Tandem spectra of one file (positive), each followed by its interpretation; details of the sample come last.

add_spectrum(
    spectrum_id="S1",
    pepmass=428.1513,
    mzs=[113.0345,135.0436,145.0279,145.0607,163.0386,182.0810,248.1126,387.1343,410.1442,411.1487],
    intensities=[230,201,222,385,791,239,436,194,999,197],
    annotation=["","C8H7O2+","C9H5O2+","","","C9H12NO3+","C10H18NO6+ loss of C9H8O4","","C19H24NO9+ loss of H2O",""]
)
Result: Best ion formula, uncertain: C19H26NO10+. Estimated probability 0.54. RT = 0.5 min

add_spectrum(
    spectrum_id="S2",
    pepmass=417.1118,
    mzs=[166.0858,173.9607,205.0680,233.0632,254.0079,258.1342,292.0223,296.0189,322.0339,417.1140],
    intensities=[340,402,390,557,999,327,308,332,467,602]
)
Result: Probably not a sample metabolite as such: iron adduct ion, FeC16H27NO8+. Estimated probability 0.55. RT = 0.5 min

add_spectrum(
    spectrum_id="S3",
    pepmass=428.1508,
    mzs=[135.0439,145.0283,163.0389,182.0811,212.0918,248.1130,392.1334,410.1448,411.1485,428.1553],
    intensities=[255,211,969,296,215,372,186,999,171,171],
    annotation=["C8H7O2+","C9H5O2+","","C9H12NO3+","C10H14NO4+","C10H18NO6+ loss of C9H8O4","C19H22NO8+ loss of 2 H2O","C19H24NO9+ loss of H2O","","C19H26NO10+ (precursor)"]
)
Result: Best ion formula, uncertain: C19H26NO10+. Estimated probability 0.54. RT = 1.1 min

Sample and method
Sample origin: Aruncus dioicus
Instrument: maXis
Sample: extract: methanol; method: Bruker maXis; material: aerial parts (freeze-dried)
Project: Aruncus dioicus aerial extract
Accession: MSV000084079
